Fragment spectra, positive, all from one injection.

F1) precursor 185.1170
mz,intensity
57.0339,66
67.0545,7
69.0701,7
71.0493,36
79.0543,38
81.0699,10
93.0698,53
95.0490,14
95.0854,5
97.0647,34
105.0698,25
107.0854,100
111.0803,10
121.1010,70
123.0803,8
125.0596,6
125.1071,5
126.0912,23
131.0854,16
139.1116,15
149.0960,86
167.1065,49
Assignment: Losses from the precursor: H2O to 167.1065, 2 H2O to 149.0960, 3 H2O to 131.0854, CH2O2 + H2O to 121.1010. Fragment formulas: 149.0960 C10H13O+, 107.0854 C8H11+. Likely formula C10H16O3 ([M+H]+, ion C10H17O3+). Estimated probability 0.81. Retention 147 s.

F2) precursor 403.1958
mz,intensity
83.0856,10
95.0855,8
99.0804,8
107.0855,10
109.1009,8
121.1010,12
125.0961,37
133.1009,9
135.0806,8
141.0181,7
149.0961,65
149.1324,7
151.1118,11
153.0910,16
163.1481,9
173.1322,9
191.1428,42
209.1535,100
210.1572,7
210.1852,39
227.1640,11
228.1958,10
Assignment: Losses from the precursor: C6H8O6 to 227.1640. Main product ions: 209.1535 C13H21O2+, 191.1428 C13H19O+, 153.0910 C9H13O2+, 149.0961 C10H13O+, 125.0961 C8H13O+, 121.1010 C9H13+. Likely formula C19H30O9 ([M+H]+, ion C19H31O9+). Estimated probability 0.86. Retention 144 s.

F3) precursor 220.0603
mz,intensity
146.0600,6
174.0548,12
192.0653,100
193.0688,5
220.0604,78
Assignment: Losses from the precursor: CO to 192.0653, CH2O2 to 174.0548. Peaks explained: 192.0653 C10H10NO3+, 174.0548 C10H8NO2+, 146.0600 C9H8NO+. [M+H]+ of C11H9NO4; best candidate, uncertain: 4-hydroxy-8-methoxyquinoline-2-carboxylic acid, COc1cccc2c(O)cc(C(=O)O)nc12. Likely class: Quinolines and derivatives. Estimated probability 0.56. Retention 140 s.
Structure candidates for C11H9NO4 [M+H]+, most likely first: 56% 4-hydroxy-8-methoxyquinoline-2-carboxylic acid, COc1cccc2c(O)cc(C(=O)O)nc12; 44% other

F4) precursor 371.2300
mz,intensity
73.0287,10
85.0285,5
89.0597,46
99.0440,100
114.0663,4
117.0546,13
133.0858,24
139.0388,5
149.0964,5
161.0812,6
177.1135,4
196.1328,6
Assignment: Small ions: 133.0858 C6H13O3+, 117.0546 C5H9O3+, 99.0440 C5H7O2+, 89.0597 C4H9O2+, 73.0287 C3H5O2+. Possible markers: 133.0858 (polyethylene glycol unit), 89.0597 (polyethylene glycol unit). Formula: undetermined. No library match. Retention 146 s.

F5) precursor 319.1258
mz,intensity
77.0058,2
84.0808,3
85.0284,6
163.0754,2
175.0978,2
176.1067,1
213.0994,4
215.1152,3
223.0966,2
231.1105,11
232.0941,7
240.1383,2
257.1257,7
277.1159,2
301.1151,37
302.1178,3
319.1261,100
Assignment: Losses from the precursor: H2O to 301.1151. Likely formula C14H20N2O5 ([M+Na]+, ion C14H20N2NaO5+). Estimated probability 0.84. Retention 145 s.
Structure candidates for C14H20N2O5 [M+Na]+, most likely first: 13% CC(=O)NC(CCCCn1c(C=O)ccc1CO)C(=O)O (in silico); 10% CC=CC1CC(C(=O)O)N2C(=O)CC(O)C(NC(C)=O)C12; 77% other

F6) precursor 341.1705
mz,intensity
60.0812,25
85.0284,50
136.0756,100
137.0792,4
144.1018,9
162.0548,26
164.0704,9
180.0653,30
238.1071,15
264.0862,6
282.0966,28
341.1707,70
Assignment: Losses from the precursor: C3H9N to 282.0966. Main product ions: 136.0756 C8H10NO+, 85.0284 C4H5O2+. Ion formula probably C16H25N2O6+. Estimated probability 0.66. Retention 139 s.

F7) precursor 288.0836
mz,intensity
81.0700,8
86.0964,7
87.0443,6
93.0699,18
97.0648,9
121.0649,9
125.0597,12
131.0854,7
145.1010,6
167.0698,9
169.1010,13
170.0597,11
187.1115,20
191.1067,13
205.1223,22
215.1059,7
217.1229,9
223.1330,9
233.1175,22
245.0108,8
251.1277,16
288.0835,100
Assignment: Ion formula probably C13H15NNaO5+. This scan alone may not settle the call. Estimated probability 0.82. Retention 141 s.

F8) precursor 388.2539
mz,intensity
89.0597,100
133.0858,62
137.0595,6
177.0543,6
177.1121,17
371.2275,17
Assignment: Losses from the precursor: NH3 to 371.2275. Fragments: 133.0858 C6H13O3+, 89.0597 C4H9O2+. [M+NH4]+ of C16H34O9, probably Octaethylene glycol, OCCOCCOCCOCCOCCOCCOCCOCCO. Likely class: Organooxygen compounds. Estimated probability 0.89. Retention 146 s.
Structure candidates for C16H34O9 [M+NH4]+, most likely first: 89% Octaethylene glycol, OCCOCCOCCOCCOCCOCCOCCOCCO; 11% other

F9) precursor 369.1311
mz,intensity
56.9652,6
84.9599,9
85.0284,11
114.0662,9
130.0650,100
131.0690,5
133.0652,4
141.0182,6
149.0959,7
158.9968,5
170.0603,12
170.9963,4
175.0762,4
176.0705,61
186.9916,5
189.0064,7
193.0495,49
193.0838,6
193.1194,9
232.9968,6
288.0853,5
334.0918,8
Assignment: Ion formula probably C16H21N2O8+. This scan alone may not settle the call. Estimated probability 0.63. Retention 143 s.

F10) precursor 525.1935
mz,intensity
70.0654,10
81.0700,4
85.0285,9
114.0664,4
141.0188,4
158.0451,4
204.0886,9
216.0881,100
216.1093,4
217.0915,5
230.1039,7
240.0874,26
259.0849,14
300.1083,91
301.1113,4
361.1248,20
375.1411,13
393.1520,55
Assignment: Losses from the precursor: C5H8O4 to 393.1520. Peaks explained: 216.0881 C10H10N5O+, 204.0886 C9H10N5O+, 85.0285 C4H5O2+, 70.0654 C4H8N+. [M+H]+ of C21H28N6O10; best candidate, uncertain: COC(=O)NC(C(=O)OC)C(O)Cc1c(C)nc2n(C)c3c(ncn3C3OC(CO)C(O)C3O)c(=O)n12. Estimated probability 0.57. Retention 147 s.
Structure candidates for C21H28N6O10 [M+H]+, most likely first: 57% COC(=O)NC(C(=O)OC)C(O)Cc1c(C)nc2n(C)c3c(ncn3C3OC(CO)C(O)C3O)c(=O)n12; 43% other

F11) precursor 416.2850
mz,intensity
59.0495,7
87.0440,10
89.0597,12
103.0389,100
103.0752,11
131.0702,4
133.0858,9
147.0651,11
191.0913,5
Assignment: Assigned ions: 147.0651 C6H11O4+, 103.0752 C5H11O2+, 103.0389 C4H7O3+, 89.0597 C4H9O2+. Ion formula probably C18H42NO9+. Estimated probability 0.51. Retention 147 s.

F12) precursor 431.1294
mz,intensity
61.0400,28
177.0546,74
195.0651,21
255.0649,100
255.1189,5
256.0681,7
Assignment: Tentative formulas, best first: C17H23N2O11+, score 0.78. The first would be C17H22N2O11 as [M+H]+. Assuming C17H23N2O11+: peaks explained: 255.0649 C15H11O4+, 177.0546 C10H9O3+. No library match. Retention 143 s.

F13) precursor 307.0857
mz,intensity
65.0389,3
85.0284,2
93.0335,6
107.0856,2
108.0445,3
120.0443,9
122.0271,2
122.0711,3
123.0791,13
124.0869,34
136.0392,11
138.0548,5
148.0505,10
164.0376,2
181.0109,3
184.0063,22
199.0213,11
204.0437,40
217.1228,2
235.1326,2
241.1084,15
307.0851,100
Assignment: Fragments: 241.1084 C13H13N4O+, 204.0437 C6H10N3O3S+, 184.0063 C7H6NO3S+, 148.0505 C7H6N3O+, 136.0392 C7H6NO2+, 124.0869 C6H10N3+. [M+H]+ of C13H14N4O3S, probably Cc1cc(C)nc(NS(=O)(=O)c2ccc(NC=O)cc2)n1. Likely class: Benzene and substituted derivatives. Estimated probability 0.71. Retention 142 s.
Structure candidates for C13H14N4O3S [M+H]+, most likely first: 71% Cc1cc(C)nc(NS(=O)(=O)c2ccc(NC=O)cc2)n1; 29% other

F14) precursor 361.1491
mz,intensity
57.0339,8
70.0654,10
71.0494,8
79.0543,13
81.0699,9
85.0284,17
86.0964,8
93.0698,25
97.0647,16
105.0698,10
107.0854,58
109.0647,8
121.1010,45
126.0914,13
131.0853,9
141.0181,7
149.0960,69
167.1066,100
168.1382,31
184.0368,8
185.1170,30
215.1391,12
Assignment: Losses from the precursor: C6H8O6 to 185.1170. Peaks explained: 167.1066 C10H15O2+, 149.0960 C10H13O+. Ion formula probably C16H25O9+. Estimated probability 0.77. Retention 145 s.

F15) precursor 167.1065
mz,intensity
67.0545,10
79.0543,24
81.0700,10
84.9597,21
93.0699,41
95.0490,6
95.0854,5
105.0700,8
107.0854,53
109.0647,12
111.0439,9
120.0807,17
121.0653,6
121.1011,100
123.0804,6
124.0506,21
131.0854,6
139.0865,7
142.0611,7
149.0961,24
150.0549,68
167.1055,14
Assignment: Losses from the precursor: H2O to 149.0961, CH2O2 to 121.1011, C2H4O2 to 107.0854. Small ions: 149.0961 C10H13O+, 124.0506 C5H6N3O+, 121.1011 C9H13+, 120.0807 C8H10N+, 109.0647 C7H9O+, 107.0854 C8H11+, 93.0699 C7H9+, 79.0543 C6H7+. Possible markers: 120.0807 (phenylalanine immonium). Formula: undetermined. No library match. Retention 140 s.

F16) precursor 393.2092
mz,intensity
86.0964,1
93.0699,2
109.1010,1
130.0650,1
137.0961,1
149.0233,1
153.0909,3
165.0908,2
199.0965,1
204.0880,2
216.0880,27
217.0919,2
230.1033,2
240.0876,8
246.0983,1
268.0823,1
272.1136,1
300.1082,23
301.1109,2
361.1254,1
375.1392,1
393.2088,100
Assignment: Ion formula probably C16H34NaO9+. This ion alone may not settle the call. Retention 145 s.

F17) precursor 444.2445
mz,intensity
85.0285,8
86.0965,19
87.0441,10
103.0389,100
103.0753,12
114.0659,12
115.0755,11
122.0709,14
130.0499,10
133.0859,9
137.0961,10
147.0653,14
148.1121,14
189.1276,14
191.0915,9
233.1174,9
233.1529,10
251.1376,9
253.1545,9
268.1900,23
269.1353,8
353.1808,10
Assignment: Main product ions: 268.1900 C15H26NO3+, 189.1276 C13H17O+, 147.0653 C6H11O4+, 115.0755 C6H11O2+, 103.0753 C5H11O2+, 103.0389 C4H7O3+. Ion formula probably C18H38NO11+. Estimated probability 0.54. Retention 150 s.

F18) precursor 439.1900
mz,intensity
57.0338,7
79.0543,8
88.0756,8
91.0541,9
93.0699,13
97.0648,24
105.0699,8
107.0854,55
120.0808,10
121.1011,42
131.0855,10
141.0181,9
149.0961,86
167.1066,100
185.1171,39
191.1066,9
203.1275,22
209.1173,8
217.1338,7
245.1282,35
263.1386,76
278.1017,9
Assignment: Small ions: 149.0961 C10H13O+, 131.0855 C10H11+, 121.1011 C9H13+, 120.0808 C8H10N+, 107.0854 C8H11+, 97.0648 C6H9O+, 93.0699 C7H9+, 91.0541 C7H7+. Tentative formulas, best first: C17H31N2O11+, score 0.11. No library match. Retention 146 s.

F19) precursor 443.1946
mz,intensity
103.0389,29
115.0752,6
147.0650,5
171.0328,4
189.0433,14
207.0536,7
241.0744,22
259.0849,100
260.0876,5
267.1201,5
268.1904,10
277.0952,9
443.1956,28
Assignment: Small ions: 115.0752 C6H11O2+, 103.0389 C4H7O3+. Formula: undetermined. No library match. Retention 149 s.

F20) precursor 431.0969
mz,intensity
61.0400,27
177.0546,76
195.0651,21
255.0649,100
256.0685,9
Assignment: Losses from the precursor: C6H8O6 to 255.0649. Likely formula C21H18O10 ([M+H]+, ion C21H19O10+). Estimated probability 0.86. Retention 142 s.

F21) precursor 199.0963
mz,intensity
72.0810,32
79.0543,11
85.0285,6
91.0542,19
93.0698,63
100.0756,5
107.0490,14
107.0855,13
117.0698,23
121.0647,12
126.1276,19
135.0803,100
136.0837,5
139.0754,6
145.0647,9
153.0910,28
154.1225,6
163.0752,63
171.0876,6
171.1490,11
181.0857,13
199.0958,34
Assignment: Losses from the precursor: H2O to 181.0857, 2 H2O to 163.0752, CH2O2 to 153.0910, CH2O2 + H2O to 135.0803. Assigned ions: 163.0752 C10H11O2+, 135.0803 C9H11O+, 93.0698 C7H9+. Likely formula C10H14O4 ([M+H]+, ion C10H15O4+). Estimated probability 0.87. Retention 145 s.

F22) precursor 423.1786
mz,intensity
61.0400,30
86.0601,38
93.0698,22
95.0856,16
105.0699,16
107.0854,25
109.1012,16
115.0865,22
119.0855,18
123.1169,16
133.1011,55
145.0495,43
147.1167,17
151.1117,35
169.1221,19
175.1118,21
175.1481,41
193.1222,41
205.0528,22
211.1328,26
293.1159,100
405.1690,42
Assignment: Losses from the precursor: H2O to 405.1690. [M+H]+ of C17H30N2O8S; best candidate, uncertain: CC(C)(CO)C(O)C(=O)NCCC(=O)NCCSC(=O)CC(O)CCC(=O)O. This scan alone may not settle the call. Estimated probability 0.60. Retention 145 s.
Structure candidates for C17H30N2O8S [M+H]+, most likely first: 60% CC(C)(CO)C(O)C(=O)NCCC(=O)NCCSC(=O)CC(O)CCC(=O)O; 40% other

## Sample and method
Source: Homo sapiens
Instrument: Q Exactive
Preparation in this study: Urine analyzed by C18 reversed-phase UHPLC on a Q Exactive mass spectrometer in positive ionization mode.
Method: C18 RP-UHPLC positive mode, Q Exactive
Material: urine
Clinical group: healthy
Data set: SEED Grants - - Urine
Accession: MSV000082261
